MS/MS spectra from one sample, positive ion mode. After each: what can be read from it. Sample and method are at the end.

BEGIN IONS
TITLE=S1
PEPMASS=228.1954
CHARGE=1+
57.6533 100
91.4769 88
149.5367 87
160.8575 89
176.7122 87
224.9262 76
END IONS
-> Composition C13H26NO2+; not identified further. A better scan would help confirm this. Much of the strong signal is not assigned to this ion. Observed at 725 s. Collision energy 50.

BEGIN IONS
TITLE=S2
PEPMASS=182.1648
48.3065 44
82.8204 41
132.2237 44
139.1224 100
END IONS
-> Composition C10H20N3+; not identified further. A better scan would help confirm this. Much of the strong signal is not assigned to this ion. Observed at 726 s. Collision energy 50.

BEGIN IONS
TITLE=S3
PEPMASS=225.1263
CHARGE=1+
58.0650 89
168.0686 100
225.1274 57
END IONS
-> Composition C8H21N2O3S+; not identified further. Observed at 727 s. Collision energy 50.
Ranked candidates for C8H21N2O3S [M]+: 30% 3-aminopropyl-dimethyl-(3-sulfopropyl)azanium, C[N+](C)(CCCN)CCCS(=O)(=O)O; 70% something else
Peak formulas, by exact mass: 225.1274 C8H21N2O3S+ precursor; 168.0686 C5H14NO3S+; 58.0650 C3H8N+

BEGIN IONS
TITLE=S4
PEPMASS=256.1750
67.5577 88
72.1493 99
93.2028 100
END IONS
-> Best ion formula, uncertain: C10H26NO6+. Another ion of the same compound would help confirm this. Much of the strong signal is not assigned to this ion. Observed at 725 s. Collision energy 50.

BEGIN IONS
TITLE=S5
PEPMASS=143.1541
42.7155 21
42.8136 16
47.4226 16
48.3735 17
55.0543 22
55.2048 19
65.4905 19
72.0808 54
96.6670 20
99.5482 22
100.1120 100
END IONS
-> Composition C8H19N2+; not identified further. Observed at 728 s. Collision energy 50.
Peak formulas, by exact mass: 100.1120 C6H14N+; 72.0808 C4H10N+; 55.0543 C4H7+

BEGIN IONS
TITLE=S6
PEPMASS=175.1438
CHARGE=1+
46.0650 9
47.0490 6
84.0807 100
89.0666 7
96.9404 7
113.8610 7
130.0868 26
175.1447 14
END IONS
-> [M+H]+ of C8H18N2O2, probably N6,N6-Dimethyllysine, CN(C)CCCCC(N)C(=O)O. Class: Carboxylic acids and derivatives. Observed at 725 s. Collision energy 50.
Ranked candidates for C8H18N2O2 [M+H]+: 75% N6,N6-Dimethyllysine, CN(C)CCCCC(N)C(=O)O; 25% something else
Peak formulas, by exact mass: 175.1447 C8H19N2O2+ precursor; 130.0868 C6H12NO2+; 84.0807 C5H10N+; 47.0490 C2H7O+; 46.0650 C2H8N+

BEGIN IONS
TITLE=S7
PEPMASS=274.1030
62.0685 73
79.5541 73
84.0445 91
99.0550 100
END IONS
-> Composition C10H16N3O6+; not identified further. A better scan would help confirm this. Observed at 727 s. Collision energy 50.
Peak formulas, by exact mass: 99.0550 C4H7N2O+; 84.0445 C4H6NO+

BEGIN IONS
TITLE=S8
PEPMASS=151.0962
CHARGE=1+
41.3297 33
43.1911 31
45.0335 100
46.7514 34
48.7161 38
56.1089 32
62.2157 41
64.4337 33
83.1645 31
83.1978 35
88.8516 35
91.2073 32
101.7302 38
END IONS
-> Composition C6H15O4+; not identified further. A better scan would help confirm this. Much of the strong signal is not assigned to this ion. Observed at 725 s. Collision energy 50.

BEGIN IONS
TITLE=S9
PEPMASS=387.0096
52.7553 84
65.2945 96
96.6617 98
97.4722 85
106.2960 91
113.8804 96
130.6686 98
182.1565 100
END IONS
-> Best ion formula, uncertain: C10H13KN4O8P+. Another ion of the same compound would help confirm this. Much of the strong signal is not assigned to this ion. Observed at 728 s. Collision energy 50.

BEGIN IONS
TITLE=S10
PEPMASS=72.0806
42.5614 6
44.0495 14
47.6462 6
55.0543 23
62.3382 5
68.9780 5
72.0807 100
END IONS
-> Ion C4H10N+, likely [M+H]+ of C4H9N; structure open. Observed at 725 s. Collision energy 50.
Ranked candidates for C4H9N [M+H]+: 18% Pyrrolidine, C1CCNC1; 82% something else
Peak formulas, by exact mass: 72.0807 C4H10N+ precursor; 55.0543 C4H7+; 44.0495 C2H6N+

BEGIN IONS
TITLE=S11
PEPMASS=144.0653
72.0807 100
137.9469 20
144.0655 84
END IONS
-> Ion C6H10NO3+, likely [M+H]+ of C6H9NO3; structure open. A better scan would help confirm this. The spectrum may be mixed. Observed at 726 s. Collision energy 50.
Ranked candidates for C6H9NO3 [M+H]+: 11% Trimethadione, CN1C(=O)OC(C)(C)C1=O; 89% something else
Peak formulas, by exact mass: 144.0655 C6H10NO3+ precursor; 72.0807 C4H10N+

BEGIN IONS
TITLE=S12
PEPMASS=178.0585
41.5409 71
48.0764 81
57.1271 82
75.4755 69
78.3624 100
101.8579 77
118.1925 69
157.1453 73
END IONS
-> Best ion formula, uncertain: C6H9N3NaO2+. Another ion of the same compound would help confirm this. Much of the strong signal is not assigned to this ion. Observed at 724 s. Collision energy 50.

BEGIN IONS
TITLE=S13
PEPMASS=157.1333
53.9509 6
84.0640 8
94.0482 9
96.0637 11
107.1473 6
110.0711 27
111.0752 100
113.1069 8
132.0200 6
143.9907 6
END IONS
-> Best ion formula, uncertain: C8H17N2O+. A better scan would help confirm this. Much of the strong signal is not assigned to this ion. The spectrum may be mixed. Observed at 728 s. Collision energy 50.

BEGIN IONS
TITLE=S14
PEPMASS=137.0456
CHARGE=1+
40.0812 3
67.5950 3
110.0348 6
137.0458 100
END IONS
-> Composition C5H5N4O+; not identified further. A better scan would help confirm this. Observed at 724 s. Collision energy 50.

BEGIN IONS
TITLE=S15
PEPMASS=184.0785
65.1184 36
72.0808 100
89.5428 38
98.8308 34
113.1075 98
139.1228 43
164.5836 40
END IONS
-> Best ion formula, uncertain: C9H14NOS+. A better scan would help confirm this. Much of the strong signal is not assigned to this ion. The spectrum may be mixed. Observed at 726 s. Collision energy 50.

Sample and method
Species: Homo sapiens (uninfected)
Instrument: Thermo Orbitrap Exploris 240
This injection: material: red blood cells; time: 8 h; health: uninfected; dose: 41 µM; chromatography: HILIC; Atlantis Premier BEH Z-HILIC (100 x 2.1mm, 1.7um)
Title: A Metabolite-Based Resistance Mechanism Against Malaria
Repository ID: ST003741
